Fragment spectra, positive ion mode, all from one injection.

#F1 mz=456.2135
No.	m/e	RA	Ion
1	119.0742	86
2	149.0967	58	C10H13O+
3	176.0704	61	C10H10NO2+
4	208.0291	60
5	209.1179	74	C12H17O3+
6	234.9892	66
7	249.1071	54
8	252.1006	117	C13H16O5+•
9	254.1155	299	C13H18O5+•
10	269.1280	479
11	298.1056	223
12	315.1349	999	C17H19N2O4+
13	316.1387	212
14	382.2132	72	C22H28N3O3+ loss of C2H2O3
15	383.1990	358	C22H27N2O4+ loss of C2H3NO2
16	384.2025	66
17	428.2193	253	C23H30N3O5+ loss of CO
18	429.2210	87
Result: [M+H]+ of C24H29N3O6; a weak lead is Renieramide, CC(C)CC1NC(=O)C(N)Cc2ccc(O)c(c2)Oc2ccc(cc2)CC(C(=O)O)NC1=O or something close to it. Likely class: Carboxylic acids and derivatives. Estimated probability 0.51. RT 198 s.
Chance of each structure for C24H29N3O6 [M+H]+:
- 35% Renieramide, CC(C)CC1NC(=O)C(N)Cc2ccc(O)c(c2)Oc2ccc(cc2)CC(C(=O)O)NC1=O
- 7% CCC(C)C1NC(=O)C(N)Cc2ccc(O)c(c2)Oc2ccc(cc2)CC(C(=O)O)NC1=O (in silico)
- 58% something else

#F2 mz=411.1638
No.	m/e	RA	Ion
1	103.0396	51	C4H7O3+
2	127.0403	124
3	136.0733	42
4	145.0534	57
5	165.0522	42	C7H10NaO3+
6	183.1132	54
7	201.0416	35
8	203.0534	375	C6H12NaO6+
9	231.0968	130
10	249.1181	36
11	409.1089	41
12	411.1615	999	C18H28NaO9+ (precursor)
Result: Best ion formula, uncertain: C18H28NaO9+. This scan alone may not settle the call. Estimated probability 0.66. RT 170 s.

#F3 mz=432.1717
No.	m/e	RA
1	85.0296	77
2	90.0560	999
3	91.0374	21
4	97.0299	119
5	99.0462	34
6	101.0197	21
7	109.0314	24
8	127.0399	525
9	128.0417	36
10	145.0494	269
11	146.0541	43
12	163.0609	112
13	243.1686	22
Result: Small ions: 163.0609 C6H11O5+, 127.0399 C6H7O3+. RT 16 s.

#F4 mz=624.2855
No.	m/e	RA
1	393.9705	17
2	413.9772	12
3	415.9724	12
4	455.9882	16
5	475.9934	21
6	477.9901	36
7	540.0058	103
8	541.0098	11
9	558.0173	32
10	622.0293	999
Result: Ion formula C27H46NO15+; adduct and structure open. This ion alone may not settle the call. Some main peaks are unassigned, so the spectrum may be mixed. RT 221 s.

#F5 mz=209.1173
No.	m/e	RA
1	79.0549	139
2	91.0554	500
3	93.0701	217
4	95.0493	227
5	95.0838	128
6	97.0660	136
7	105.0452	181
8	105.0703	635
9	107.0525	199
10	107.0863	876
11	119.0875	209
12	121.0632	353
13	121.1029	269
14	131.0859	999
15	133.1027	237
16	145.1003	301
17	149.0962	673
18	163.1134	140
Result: Ranked ion formulas (unconfirmed): C12H17O3+, score 0.66. Under C12H17O3+: fragments: 149.0962 C10H13O+, 131.0859 C10H11+, 107.0863 C8H11+, 105.0703 C8H9+, 97.0660 C6H9O+, 95.0493 C6H7O+, 93.0701 C7H9+, 91.0554 C7H7+, 79.0549 C6H7+. Mass differences fit CH2O2 to 163.1134, C2H4O2 to 149.0962. RT 203 s.

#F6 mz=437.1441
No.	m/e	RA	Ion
1	107.0498	999	C7H7O+
2	108.0528	123
3	119.0505	109
4	147.0439	238	C9H7O2+
5	149.0224	81
6	161.0217	61
7	177.0546	57	C10H9O3+
8	179.0336	185	C9H7O4+
9	187.0390	59	C11H7O3+
10	203.0319	92
11	241.0854	141
12	253.0855	295
13	271.0972	215	C16H15O4+
14	281.0793	83
15	293.0835	62
16	295.0977	129	C18H15O4+
17	307.1000	58
18	335.0930	66	C20H15O5+
Result: [M+H]+ of C21H24O10; best candidate, uncertain: Coatlin A, O=C(c1ccc(O)c(C2OC(CO)C(O)C(O)C2O)c1O)C(O)Cc1ccc(O)cc1. Likely class: Linear 1,3-diarylpropanoids. Estimated probability 0.55. RT 193 s.
Chance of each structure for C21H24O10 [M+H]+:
- 55% Coatlin A, O=C(c1ccc(O)c(C2OC(CO)C(O)C(O)C2O)c1O)C(O)Cc1ccc(O)cc1
- 3% O=C(CC(O)c1ccc(O)cc1)c1ccc(O)c(C2OC(CO)C(O)C(O)C2O)c1O
- 42% something else

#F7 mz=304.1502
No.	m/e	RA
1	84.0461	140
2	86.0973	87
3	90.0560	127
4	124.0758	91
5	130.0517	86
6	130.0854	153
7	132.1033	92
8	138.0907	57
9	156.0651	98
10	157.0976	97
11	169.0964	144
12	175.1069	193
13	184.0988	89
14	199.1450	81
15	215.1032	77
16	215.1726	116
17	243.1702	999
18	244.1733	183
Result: Best ion formula, uncertain: C12H22N3O6+. This spectrum alone may not be enough to confirm it. Some main peaks are unassigned, so the spectrum may be mixed. RT 23 s.

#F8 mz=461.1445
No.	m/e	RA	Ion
1	107.0495	999	C7H7O+
2	145.0665	65
3	147.0419	72
4	189.0553	65	C11H9O3+
5	229.0506	114	C13H9O4+
6	235.0602	66	C12H11O5+
7	267.0991	91
8	277.0859	97	C18H13O3+
9	293.0823	148	C18H13O4+
10	295.0982	73	C18H15O4+
11	305.0807	254
12	306.0888	80
13	319.0936	70
14	323.0916	302	C19H15O5+
15	324.0980	75
16	335.0916	66	C20H15O5+
17	341.0989	115
18	365.1014	62
Result: Ion C23H25O10+, likely [M+H]+ of C23H24O10; structure open. Estimated probability 0.81. RT 218 s.

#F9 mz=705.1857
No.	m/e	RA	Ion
1	525.1192	9
2	543.0521	7
3	543.1328	297	C21H28NaO15+
4	544.1352	61
5	545.1349	36
6	546.1343	6
7	705.1852	999	C27H38NaO20+ (precursor)
Result: Best ion formula, uncertain: C27H38NaO20+. Estimated probability 0.67. RT 14 s.

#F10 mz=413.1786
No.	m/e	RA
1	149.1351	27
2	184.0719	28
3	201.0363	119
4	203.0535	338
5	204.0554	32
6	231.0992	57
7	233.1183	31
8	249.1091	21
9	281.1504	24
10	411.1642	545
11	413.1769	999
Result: Ion C18H30NaO9+, likely [M+Na]+ of C18H30O9; structure open. RT 202 s.

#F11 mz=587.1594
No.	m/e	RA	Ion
1	127.0390	32	C6H7O3+
2	149.0225	14
3	185.0434	29	C6H10NaO5+
4	299.0752	12
5	317.0838	28
6	329.0866	64	C14H17O9+
7	399.1278	67	C16H24NaO10+
8	400.1282	21
9	443.1183	26
10	455.1172	29	C18H24NaO12+
11	461.1276	363	C17H26NaO13+
12	462.1318	61
13	463.1309	12
14	485.1297	11
15	525.1629	27
16	527.1368	21	C21H28NaO14+ loss of C2H4O2
17	558.0187	14
18	587.1589	999	C23H32NaO16+ (precursor)
Result: [M+Na]+ of C23H32O16; a weak lead is Cc1occc(=O)c1OC1OC(COC(=O)CC(C)(O)CC(=O)O)C(O)C(O)C1OC1OCC(O)(CO)C1O or something close to it. Likely class: Saccharolipids. Estimated probability 0.68. RT 187 s.
Chance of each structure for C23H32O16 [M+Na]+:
- 68% Cc1occc(=O)c1OC1OC(COC(=O)CC(C)(O)CC(=O)O)C(O)C(O)C1OC1OCC(O)(CO)C1O
- 32% something else

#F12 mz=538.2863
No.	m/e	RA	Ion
1	87.0452	187	C4H7O2+
2	115.0393	340	C5H7O3+
3	123.1163	140	C9H15+
4	125.0976	196
5	133.0507	335	C5H9O4+
6	133.1020	509	C10H13+
7	147.1170	211	C11H15+
8	149.1348	196
9	151.1133	220
10	153.0877	160
11	167.1451	257
12	173.1329	409	C13H17+
13	191.1440	385	C13H19O+
14	209.1546	999	C13H21O2+
15	210.1563	265
16	227.1670	155	C16H21N+•
17	335.0982	365	C13H19O10+
Result: Best ion formula, uncertain: C24H44NO12+. Estimated probability 0.74. RT 207 s.

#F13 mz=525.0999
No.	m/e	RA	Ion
1	219.0212	39
2	237.0279	84
3	255.0653	999	C15H11O4+
4	256.0677	221
5	277.0472	668	C15H10NaO4+
6	278.0524	175
7	311.0245	49	C9H11O12+
8	329.0342	120
9	353.0339	51
10	371.0448	50
11	383.0436	53
12	439.1023	118	C21H20NaO9+ loss of C3H2O3
13	440.1005	35
14	455.0670	100
15	481.1116	579	C23H22NaO10+ loss of CO2
16	482.1149	158
17	483.1203	44
18	525.1016	286	C24H22NaO12+ (precursor)
Result: [M+Na]+ of C24H22O12; probably Malonyldaidzin, O=C(O)CC(=O)OCC1OC(Oc2ccc3c(=O)c(-c4ccc(O)cc4)coc3c2)C(O)C(O)C1O or a near isomer. Estimated probability 0.80. RT 236 s.
Chance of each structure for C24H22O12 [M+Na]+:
- 42% Malonyldaidzin, O=C(O)CC(=O)OCC1OC(Oc2ccc3c(=O)c(-c4ccc(O)cc4)coc3c2)C(O)C(O)C1O
- 7% O=C(O)CC(=O)OCC1OC(Oc2cc(O)c3c(=O)c(-c4ccccc4)coc3c2)C(O)C(O)C1O
- 51% something else

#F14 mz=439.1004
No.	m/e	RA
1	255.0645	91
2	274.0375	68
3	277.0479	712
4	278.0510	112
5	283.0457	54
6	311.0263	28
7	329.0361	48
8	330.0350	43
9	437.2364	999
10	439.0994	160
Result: Ion formula C21H20NaO9+; adduct and structure open. Some main peaks are unassigned, so the spectrum may be mixed. RT 210 s.

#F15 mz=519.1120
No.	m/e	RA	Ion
1	137.1005	24
2	153.0187	69	C7H5O4+
3	161.0968	33
4	165.0895	67
5	189.0940	34
6	207.1004	22
7	215.0688	21
8	219.1009	241
9	271.0601	999	C15H11O5+
10	272.0651	208
11	273.0709	100
Result: [M+H]+ of C24H22O13; a weak lead is O=C(O)CC(=O)OCC1OC(Oc2cc(O)c3c(=O)cc(-c4ccc(O)cc4)oc3c2)C(O)C(O)C1O or something close to it. This scan alone may not settle the call. Estimated probability 0.64. RT 226 s.

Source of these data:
Source given for the study: food metagenome
Mass spectrometer: maXis
Preparation in this study: Ethanol extraction of food samples; C18 reversed-phase UHPLC on a Bruker maXis Impact, positive-mode LC-MS/MS.
Sample metadata: material: soybeans, organic; extract: ethanol; method: 10 ul injection; food group: Soybeans_cooked_fat_not_added_in_cooking
Project: GFOP - Food - Plate15 grain
MassIVE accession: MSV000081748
